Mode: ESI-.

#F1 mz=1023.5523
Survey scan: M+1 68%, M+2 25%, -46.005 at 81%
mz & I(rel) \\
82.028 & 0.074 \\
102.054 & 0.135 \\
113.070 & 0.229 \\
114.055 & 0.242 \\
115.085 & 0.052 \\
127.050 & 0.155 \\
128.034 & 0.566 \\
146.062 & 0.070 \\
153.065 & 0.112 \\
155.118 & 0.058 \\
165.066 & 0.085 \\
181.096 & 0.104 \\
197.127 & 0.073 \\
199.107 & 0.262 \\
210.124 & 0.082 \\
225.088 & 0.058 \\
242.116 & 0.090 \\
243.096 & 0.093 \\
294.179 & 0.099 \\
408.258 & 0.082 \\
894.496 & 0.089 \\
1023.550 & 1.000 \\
By mass alone: 128.034 C5H6NO3-, 102.054 C4H8NO2-. tR 4.9 min. Energy setting: 40.

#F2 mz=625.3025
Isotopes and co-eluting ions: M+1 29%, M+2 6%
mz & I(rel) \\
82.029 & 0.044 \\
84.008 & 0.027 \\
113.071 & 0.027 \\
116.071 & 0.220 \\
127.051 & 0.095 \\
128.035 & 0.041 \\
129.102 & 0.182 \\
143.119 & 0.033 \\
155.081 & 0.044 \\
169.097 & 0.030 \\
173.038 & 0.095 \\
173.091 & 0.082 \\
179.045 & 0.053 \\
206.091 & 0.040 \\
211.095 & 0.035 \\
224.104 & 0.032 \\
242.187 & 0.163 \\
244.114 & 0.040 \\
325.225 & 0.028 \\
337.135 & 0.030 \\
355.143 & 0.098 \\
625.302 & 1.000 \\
By mass alone: 143.119 C7H15N2O-, 128.035 C5H6NO3-, 116.071 C5H10NO2-, 113.071 C5H9N2O-, 84.008 C3H2NO2-. tR 5.0 min. Energy setting: 40.

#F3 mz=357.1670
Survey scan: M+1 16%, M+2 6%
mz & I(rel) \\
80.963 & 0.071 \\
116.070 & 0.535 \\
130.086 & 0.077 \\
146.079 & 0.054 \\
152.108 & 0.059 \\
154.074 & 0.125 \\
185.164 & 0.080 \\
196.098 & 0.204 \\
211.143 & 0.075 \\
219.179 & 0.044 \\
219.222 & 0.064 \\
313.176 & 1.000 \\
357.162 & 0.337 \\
Mass differences fit CO2 to 313.176. By mass alone: 116.070 C5H10NO2-. tR 4.9 min. Energy setting: 40.

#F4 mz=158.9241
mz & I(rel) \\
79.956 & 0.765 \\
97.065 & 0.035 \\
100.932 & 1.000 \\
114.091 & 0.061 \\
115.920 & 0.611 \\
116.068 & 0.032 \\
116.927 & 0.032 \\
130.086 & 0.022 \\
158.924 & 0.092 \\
Likely inorganic or metal-containing ion. (p = 0.80) The spectrum may be mixed. tR 5.0 min. Energy setting: 40.

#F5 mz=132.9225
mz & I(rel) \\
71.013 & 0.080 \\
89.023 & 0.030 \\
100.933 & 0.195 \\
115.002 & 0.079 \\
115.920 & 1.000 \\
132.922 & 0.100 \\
No annotation. tR 5.0 min. Energy setting: 40.

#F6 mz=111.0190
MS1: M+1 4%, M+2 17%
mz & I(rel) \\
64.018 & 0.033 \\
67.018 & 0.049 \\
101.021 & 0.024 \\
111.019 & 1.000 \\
Ion formula C4H3N2O2-; adduct and structure open. A better scan would help confirm this. tR 5.0 min. Energy setting: 40.

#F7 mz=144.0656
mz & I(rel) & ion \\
88.889 & 0.181 &  \\
100.076 & 0.436 & C5H10NO- (CO2 lost) \\
102.056 & 0.173 & C4H8NO2- (C2H2O lost) \\
144.064 & 1.000 & C6H10NO3- precursor \\
Ion C6H10NO3-, likely [M-H]- of C6H11NO3; structure open. (p = 0.76) The spectrum may be mixed. tR 4.9 min. Energy setting: 40.
Structure candidates for C6H11NO3 [M-H]-, most likely first: 4-acetamidobutanoate, CC(=O)NCCCC(=O)O (48%); none of these (52%)

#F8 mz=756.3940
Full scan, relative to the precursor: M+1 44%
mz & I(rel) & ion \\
82.029 & 0.098 & C4H4NO- \\
113.071 & 0.266 & C5H9N2O- \\
114.055 & 0.093 & C5H8NO2- \\
115.086 & 0.050 & C5H11N2O- \\
116.051 & 0.078 &  \\
116.070 & 0.576 & C5H10NO2- \\
127.050 & 0.060 & C5H7N2O2- \\
128.034 & 1.000 & C5H6NO3- \\
146.060 & 0.077 & C9H8NO- \\
157.133 & 0.056 & C8H17N2O- \\
163.086 & 0.091 & C9H11N2O- \\
166.086 & 0.061 & C9H12NO2- \\
169.097 & 0.092 & C8H13N2O2- \\
181.096 & 0.142 & C9H13N2O2- \\
183.113 & 0.385 & C9H15N2O2- \\
186.123 & 0.098 & C8H16N3O2- \\
207.079 & 0.047 & C15H11O- \\
227.103 & 0.370 &  \\
243.112 & 0.146 & C14H15N2O2- \\
445.441 & 0.047 &  \\
738.354 & 0.061 &  \\
756.388 & 0.310 & C37H54N7O10- precursor \\
Ion C37H54N7O10-, likely [M-H]- of C37H55N7O10; structure open. (p = 0.88). tR 5.0 min. Energy setting: 40.

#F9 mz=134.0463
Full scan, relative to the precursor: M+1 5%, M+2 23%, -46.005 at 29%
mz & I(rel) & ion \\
92.024 & 0.034 & C4H2N3- (CH2N2 lost) \\
101.932 & 0.016 &  \\
107.035 & 0.150 & C4H3N4- (HCN lost) \\
116.919 & 0.066 &  \\
134.046 & 1.000 & C5H4N5- precursor \\
Ion formula C5H4N5-; adduct and structure open. A better scan would help confirm this. (p = 0.98). tR 4.9 min. Energy setting: 40.

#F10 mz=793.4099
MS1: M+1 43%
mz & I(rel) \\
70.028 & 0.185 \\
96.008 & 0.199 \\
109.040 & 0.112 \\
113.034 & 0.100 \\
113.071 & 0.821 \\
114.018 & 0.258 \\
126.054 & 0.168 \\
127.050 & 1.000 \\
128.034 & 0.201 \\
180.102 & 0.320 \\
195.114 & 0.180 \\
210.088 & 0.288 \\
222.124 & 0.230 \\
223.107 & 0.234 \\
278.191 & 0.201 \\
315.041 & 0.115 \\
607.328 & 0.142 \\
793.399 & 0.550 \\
By mass alone: 114.018 C4H4NO3-, 70.028 C3H4NO-. tR 4.9 min. Energy setting: 40.

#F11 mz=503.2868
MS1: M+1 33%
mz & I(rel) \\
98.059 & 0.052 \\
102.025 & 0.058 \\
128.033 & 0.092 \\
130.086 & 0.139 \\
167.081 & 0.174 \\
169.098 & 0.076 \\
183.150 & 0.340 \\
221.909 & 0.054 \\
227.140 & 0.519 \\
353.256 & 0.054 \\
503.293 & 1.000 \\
Candidate ion formulas, none certain: C26H39N4O6- 0.16. tR 4.9 min. Energy setting: 40.

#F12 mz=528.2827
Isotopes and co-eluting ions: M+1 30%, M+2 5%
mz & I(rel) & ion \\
73.040 & 0.053 & C2H5N2O- \\
98.060 & 0.022 & C5H8NO- \\
113.071 & 0.084 & C5H9N2O- \\
114.054 & 0.016 &  \\
130.086 & 0.116 & C6H12NO2- \\
131.049 & 0.011 &  \\
153.065 & 0.024 & C7H9N2O2- \\
155.118 & 0.016 &  \\
170.094 & 0.079 &  \\
181.134 & 0.024 & C10H17N2O- \\
183.149 & 0.116 & C10H19N2O- \\
198.092 & 0.016 &  \\
199.123 & 0.012 &  \\
200.107 & 0.037 & C13H14NO- \\
226.086 & 0.021 & C14H12NO2- \\
227.139 & 0.457 & C11H19N2O3- \\
228.103 & 0.011 &  \\
243.116 & 0.014 &  \\
300.134 & 0.061 &  \\
313.190 & 0.036 & C19H25N2O2- \\
357.177 & 0.017 &  \\
528.281 & 1.000 & C27H38N5O6- precursor \\
[M-H]- of C27H39N5O6; a weak lead is CCC(C)C(NC(=O)C1CCCN1C(=O)C(Cc1ccccc1)NC(=O)C1CCCN1C(=O)CN)C(=O)O or something close to it. Class: Polypeptides. (p = 0.52). tR 4.9 min. Energy setting: 40.
Structure candidates for C27H39N5O6 [M-H]-, most likely first: CC(C)CC(NC(=O)C1CCCN1C(=O)C(Cc1ccccc1)NC(=O)C1CCCN1C(=O)CN)C(=O)O (16%); CCC(C)C(NC(=O)C1CCCN1C(=O)C(Cc1ccccc1)NC(=O)C1CCCN1C(=O)CN)C(=O)O (8%); none of these (76%)

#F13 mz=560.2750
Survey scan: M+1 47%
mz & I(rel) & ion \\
73.040 & 0.080 & C2H5N2O- \\
113.071 & 0.072 & C5H9N2O- \\
130.086 & 0.203 & C6H12NO2- \\
183.151 & 0.120 &  \\
185.217 & 0.059 &  \\
220.032 & 0.086 &  \\
227.139 & 0.544 & C11H19N2O3- \\
298.137 & 0.108 &  \\
516.246 & 0.573 & C22H38N5O7S- (C2H4O lost) \\
542.243 & 0.076 &  \\
560.274 & 1.000 & C24H42N5O8S- precursor \\
Ion formula probably C24H42N5O8S-. (p = 0.73). tR 4.9 min. Energy setting: 40.

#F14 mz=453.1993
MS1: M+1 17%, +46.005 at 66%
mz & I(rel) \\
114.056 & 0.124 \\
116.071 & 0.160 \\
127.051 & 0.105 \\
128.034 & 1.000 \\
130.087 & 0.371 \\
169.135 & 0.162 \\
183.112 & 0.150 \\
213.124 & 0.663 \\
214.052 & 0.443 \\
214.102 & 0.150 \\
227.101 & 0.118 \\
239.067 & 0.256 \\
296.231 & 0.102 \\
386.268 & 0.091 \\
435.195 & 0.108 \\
Likely magnesium adduct ion: MgC18H36NO8Cl-. (p = 0.52). tR 4.9 min. Energy setting: 40.

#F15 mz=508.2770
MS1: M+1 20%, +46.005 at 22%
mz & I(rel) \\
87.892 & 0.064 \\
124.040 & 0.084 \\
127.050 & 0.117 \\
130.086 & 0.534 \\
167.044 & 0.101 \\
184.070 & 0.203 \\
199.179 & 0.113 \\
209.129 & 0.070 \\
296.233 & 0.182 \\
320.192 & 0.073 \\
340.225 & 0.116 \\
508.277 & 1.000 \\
By mass alone: 124.040 C6H6NO2-. tR 4.9 min. Energy setting: 40.
